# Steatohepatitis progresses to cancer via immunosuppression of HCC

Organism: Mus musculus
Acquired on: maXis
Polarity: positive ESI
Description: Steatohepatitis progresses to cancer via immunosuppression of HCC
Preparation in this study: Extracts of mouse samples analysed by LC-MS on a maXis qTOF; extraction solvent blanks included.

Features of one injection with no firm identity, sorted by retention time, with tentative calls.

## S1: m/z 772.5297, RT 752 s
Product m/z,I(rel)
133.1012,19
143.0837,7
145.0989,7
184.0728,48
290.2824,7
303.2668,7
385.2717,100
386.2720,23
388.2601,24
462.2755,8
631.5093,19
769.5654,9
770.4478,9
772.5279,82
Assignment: Best ion formula, uncertain: C45H75NO7P+. Confidence 0.75.
Fragment ions: 772.5279 precursor; 462.2755 C26H41NO4P+; 303.2668 C21H35O+; 290.2824 C20H36N+; 145.0989 C11H13+; 143.0837 C11H11+; 133.1012 C10H13+

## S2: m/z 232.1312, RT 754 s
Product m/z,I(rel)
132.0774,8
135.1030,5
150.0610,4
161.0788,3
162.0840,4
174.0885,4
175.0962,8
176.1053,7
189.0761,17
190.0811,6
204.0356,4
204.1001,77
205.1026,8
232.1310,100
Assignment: Likely formula C14H17NO2 ([M+H]+, ion C14H18NO2+). A better scan would help confirm this. Confidence 0.76.
Structure candidates for C14H17NO2 [M+H]+, most likely first: 6-ethoxy-3-ethyl-2-methyl-1H-quinolin-4-one, CCOc1ccc2[nH]c(C)c(CC)c(=O)c2c1 7%; 6-ethoxy-2-ethyl-3-methyl-1H-quinolin-4-one, CCOc1ccc2[nH]c(CC)c(C)c(=O)c2c1 5%; none of these 88%
Fragment ions: 232.1310 precursor; 204.1001 C12H14NO2+; 176.1053 C11H14NO+; 174.0885 C11H12NO+

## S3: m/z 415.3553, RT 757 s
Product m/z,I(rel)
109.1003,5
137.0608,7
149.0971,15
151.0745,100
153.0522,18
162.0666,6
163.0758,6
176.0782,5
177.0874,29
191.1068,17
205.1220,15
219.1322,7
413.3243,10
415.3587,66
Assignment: Candidate ion formulas, none certain: C23H47N2O4+, score 0.09.

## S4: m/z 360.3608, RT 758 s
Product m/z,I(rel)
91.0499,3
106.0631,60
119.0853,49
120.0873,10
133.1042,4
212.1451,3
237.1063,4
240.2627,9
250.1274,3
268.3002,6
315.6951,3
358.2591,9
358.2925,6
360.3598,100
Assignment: Best ion formula, uncertain: C25H46N+. Confidence 0.86.
Fragment ions: 360.3598 precursor; 268.3002 C18H38N+; 119.0853 C9H11+; 106.0631 C7H8N+

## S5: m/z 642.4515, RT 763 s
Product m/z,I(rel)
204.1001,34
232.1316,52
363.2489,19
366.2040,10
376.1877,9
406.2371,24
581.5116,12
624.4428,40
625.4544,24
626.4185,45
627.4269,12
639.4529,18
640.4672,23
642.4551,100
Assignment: Precursor loses H2O to 624.4428. Candidate ion formulas, none certain: C35H64NO9+, score 0.70. The first would be C35H63NO9 as [M+H]+. If C35H64NO9+: fragments: 626.4185 C34H60NO9+, 624.4428 C35H62NO8+, 406.2371 C19H36NO8+, 363.2489 C22H35O4+, 232.1316 C14H18NO2+, 204.1001 C12H14NO2+.

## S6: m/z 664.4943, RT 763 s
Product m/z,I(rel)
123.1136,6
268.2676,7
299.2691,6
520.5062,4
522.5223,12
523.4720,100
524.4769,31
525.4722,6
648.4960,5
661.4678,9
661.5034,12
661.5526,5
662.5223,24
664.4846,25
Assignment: Best ion formula, uncertain: C35H71NO8P+. Class: Glycerophospholipids. Confidence 0.66.
Fragment ions: 664.4846 precursor; 523.4720 C33H63O4+; 522.5223 C34H68NO2+; 520.5062 C34H66NO2+; 299.2691 C22H35+

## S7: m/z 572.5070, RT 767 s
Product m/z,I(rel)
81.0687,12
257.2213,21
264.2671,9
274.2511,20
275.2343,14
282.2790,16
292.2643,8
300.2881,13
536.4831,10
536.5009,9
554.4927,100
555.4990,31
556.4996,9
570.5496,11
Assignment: Precursor loses H2O to 554.4927. Candidate ion formulas, none certain: C37H66NO3+, score 0.65; C34H70NO3S+, score 0.09. The first would be C37H65NO3 as [M+H]+. If C37H66NO3+: fragment formulas: 554.4927 C37H64NO2+, 536.4831 C37H62NO+, 300.2881 C18H38NO2+, 292.2643 C19H34NO+, 282.2790 C18H36NO+, 275.2343 C19H31O+, 274.2511 C19H32N+, 264.2671 C18H34N+, 81.0687 C6H9+.

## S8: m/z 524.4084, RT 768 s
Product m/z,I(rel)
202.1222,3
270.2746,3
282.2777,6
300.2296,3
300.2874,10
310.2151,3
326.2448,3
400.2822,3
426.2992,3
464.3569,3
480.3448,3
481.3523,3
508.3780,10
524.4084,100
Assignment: Best ion formula, uncertain: C27H59NO6P+. A better scan would help confirm this. Confidence 0.72.
Fragment ions: 524.4084 precursor; 480.3448 C24H51NO6P+; 400.2822 C18H43NO6P+; 326.2448 C15H37NO4P+; 300.2874 C18H38NO2+; 282.2777 C18H36NO+; 270.2746 C17H36NO+; 202.1222 C13H16NO+

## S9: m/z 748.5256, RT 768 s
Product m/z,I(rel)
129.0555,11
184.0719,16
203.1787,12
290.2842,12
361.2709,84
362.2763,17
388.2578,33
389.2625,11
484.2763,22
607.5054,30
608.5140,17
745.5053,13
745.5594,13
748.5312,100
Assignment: Precursor loses C2H8NO4P to 607.5054. Candidate ion formulas, none certain: C43H75NO7P+, score 0.28. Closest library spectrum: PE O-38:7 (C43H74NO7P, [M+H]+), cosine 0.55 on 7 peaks; too weak to name it. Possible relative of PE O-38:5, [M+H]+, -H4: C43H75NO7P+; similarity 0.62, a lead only.

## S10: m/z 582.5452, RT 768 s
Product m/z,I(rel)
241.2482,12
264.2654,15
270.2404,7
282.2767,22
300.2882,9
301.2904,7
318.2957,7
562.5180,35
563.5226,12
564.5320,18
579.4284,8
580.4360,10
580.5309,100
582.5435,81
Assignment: Likely formula C36H71NO4 ([M+H]+, ion C36H72NO4+).

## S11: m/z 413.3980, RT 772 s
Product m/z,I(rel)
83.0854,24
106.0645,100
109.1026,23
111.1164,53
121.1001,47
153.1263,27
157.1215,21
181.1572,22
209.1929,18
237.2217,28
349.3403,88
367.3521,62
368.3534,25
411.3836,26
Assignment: Precursor loses C2H6O to 367.3521. Small ions: 111.1164 C8H15+, 106.0645 C7H8N+, 83.0854 C6H11+.

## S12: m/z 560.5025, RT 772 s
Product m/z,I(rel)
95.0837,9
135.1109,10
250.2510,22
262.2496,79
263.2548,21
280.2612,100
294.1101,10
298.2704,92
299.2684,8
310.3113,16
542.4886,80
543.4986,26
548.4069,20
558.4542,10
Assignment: Best ion formula, uncertain: C34H67NNaO3+. This ion alone may not settle the call. Confidence 0.75.
Fragment ions: 542.4886 C34H65NNaO2+; 310.3113 C20H40NO+; 298.2704 C18H36NO2+

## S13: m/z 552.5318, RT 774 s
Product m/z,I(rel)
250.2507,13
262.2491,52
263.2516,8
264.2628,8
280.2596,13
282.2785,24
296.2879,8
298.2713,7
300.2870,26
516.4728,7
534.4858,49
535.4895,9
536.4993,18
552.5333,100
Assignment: Best ion formula, uncertain: C35H70NO3+. This spectrum alone may not be enough to confirm it. Confidence 0.73.
Fragment ions: 552.5333 precursor; 536.4993 C34H66NO3+; 300.2870 C18H38NO2+; 298.2713 C18H36NO2+; 282.2785 C18H36NO+; 280.2596 C18H34NO+; 262.2491 C18H32N+; 250.2507 C17H32N+

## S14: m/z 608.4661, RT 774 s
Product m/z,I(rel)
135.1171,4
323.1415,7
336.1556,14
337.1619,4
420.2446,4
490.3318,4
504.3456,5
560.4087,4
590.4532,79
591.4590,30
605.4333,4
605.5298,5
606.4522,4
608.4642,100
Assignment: Best ion formula, uncertain: C32H67NO7P+. A better scan would help confirm this. Confidence 0.72.
Fragment ions: 608.4642 precursor; 590.4532 C32H65NO6P+; 560.4087 C30H59NO6P+; 135.1171 C10H15+

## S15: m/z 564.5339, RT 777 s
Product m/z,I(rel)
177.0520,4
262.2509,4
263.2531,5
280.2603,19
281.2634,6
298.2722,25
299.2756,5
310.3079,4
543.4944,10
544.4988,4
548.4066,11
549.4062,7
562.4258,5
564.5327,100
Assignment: Best ion formula, uncertain: C36H70NO3+.

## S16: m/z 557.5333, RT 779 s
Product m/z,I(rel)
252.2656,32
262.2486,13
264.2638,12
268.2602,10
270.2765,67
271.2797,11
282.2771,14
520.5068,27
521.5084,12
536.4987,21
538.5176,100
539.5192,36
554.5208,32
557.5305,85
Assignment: Best ion formula, uncertain: C34H70NO4+. The selected precursor is its M+1 isotope peak. Confidence 0.61.

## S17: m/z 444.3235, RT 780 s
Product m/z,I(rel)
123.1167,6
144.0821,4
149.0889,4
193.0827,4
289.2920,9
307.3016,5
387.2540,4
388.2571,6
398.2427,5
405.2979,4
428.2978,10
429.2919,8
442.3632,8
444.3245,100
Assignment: Precursor loses C4H8 to 388.2571. Small ions: 123.1167 C9H15+.

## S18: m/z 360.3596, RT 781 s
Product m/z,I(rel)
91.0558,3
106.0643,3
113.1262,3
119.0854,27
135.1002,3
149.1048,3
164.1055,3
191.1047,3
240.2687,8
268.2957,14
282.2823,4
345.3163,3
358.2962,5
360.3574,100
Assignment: Best ion formula, uncertain: C25H46N+. Confidence 0.68.
Fragment ions: 360.3574 precursor; 268.2957 C18H38N+; 240.2687 C16H34N+; 119.0854 C9H11+; 106.0643 C7H8N+

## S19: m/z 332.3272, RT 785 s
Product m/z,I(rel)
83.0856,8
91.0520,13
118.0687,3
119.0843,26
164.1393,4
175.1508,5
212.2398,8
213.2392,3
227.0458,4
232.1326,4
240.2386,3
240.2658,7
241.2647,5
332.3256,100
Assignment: Precursor loses C3H9NO2 to 241.2647. Small ions: 83.0856 C6H11+. Candidate ion formulas, none certain: C23H42N+, score 0.18.

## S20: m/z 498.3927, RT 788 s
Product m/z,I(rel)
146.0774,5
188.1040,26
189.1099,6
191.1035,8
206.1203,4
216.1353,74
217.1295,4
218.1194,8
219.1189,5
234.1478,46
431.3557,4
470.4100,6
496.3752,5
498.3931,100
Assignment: Best ion formula, uncertain: C32H52NO3+. Confidence 0.59.
Fragment ions: 498.3931 precursor; 234.1478 C14H20NO2+; 216.1353 C14H18NO+; 191.1035 C12H15O2+; 188.1040 C12H14NO+

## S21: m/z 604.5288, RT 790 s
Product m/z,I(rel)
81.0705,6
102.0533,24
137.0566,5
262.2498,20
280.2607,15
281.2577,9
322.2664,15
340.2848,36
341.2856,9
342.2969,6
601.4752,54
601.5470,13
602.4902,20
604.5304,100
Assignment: Best ion formula, uncertain: C38H70NO4+. This ion alone may not settle the call. Confidence 0.55.
Fragment ions: 604.5304 precursor; 342.2969 C20H40NO3+; 340.2848 C20H38NO3+; 280.2607 C18H34NO+; 262.2498 C18H32N+; 102.0533 C4H8NO2+; 81.0705 C6H9+

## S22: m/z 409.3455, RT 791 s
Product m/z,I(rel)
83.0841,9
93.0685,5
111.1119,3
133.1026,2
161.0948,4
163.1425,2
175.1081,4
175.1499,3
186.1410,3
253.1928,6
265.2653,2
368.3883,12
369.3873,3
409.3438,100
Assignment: Small ions: 83.0841 C6H11+.

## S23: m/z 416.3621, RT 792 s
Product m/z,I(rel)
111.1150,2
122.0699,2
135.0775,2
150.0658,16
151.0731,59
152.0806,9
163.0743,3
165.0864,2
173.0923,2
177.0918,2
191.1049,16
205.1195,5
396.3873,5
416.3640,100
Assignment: Candidate ion formulas, none certain: C26H46N3O+, score 0.22.

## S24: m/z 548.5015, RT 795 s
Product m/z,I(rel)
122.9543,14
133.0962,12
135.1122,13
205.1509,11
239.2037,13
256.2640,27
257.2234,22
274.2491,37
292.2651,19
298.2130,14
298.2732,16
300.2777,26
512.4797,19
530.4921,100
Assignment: Probably Cer 35:3;O2, C35H65NO3, as [M+H]+. Confidence 0.75.
Fragment ions: 530.4921 C35H64NO2+; 512.4797 C35H62NO+; 298.2732 C18H36NO2+; 274.2491 C19H32N+; 257.2234 C19H29+; 256.2640 C16H34NO+

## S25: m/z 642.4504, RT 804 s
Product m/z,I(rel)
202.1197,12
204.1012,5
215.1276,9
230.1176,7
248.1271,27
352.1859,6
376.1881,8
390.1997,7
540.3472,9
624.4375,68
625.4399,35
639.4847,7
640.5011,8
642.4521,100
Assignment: Precursor loses H2O to 624.4375. Candidate ion formulas, none certain: C42H60NO4+, score 0.49.

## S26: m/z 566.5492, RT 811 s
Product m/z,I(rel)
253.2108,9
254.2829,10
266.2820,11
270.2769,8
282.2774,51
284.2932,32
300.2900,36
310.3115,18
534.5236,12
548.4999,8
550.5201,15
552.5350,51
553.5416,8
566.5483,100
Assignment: Best ion formula, uncertain: C36H72NO3+. Confidence 0.81.
Fragment ions: 552.5350 C35H70NO3+; 550.5201 C35H68NO3+; 534.5236 C35H68NO2+; 300.2900 C18H38NO2+; 284.2932 C18H38NO+; 282.2774 C18H36NO+; 270.2769 C17H36NO+; 266.2820 C18H36N+; 254.2829 C17H36N+

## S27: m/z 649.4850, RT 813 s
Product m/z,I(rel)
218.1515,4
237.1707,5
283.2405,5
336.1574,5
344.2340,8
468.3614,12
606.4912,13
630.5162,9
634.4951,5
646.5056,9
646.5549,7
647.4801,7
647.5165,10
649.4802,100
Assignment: Unassigned.

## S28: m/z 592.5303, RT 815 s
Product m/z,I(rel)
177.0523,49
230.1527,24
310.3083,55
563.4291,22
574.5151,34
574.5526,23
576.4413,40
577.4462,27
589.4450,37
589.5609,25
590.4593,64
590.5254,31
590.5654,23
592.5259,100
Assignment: Best ion formula, uncertain: C35H71NNaO4+. This ion alone may not settle the call.

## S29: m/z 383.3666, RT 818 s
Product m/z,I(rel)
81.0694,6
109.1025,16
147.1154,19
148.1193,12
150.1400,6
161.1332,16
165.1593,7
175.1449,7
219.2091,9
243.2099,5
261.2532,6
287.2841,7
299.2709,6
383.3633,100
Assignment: Best ion formula, uncertain: C28H47+.
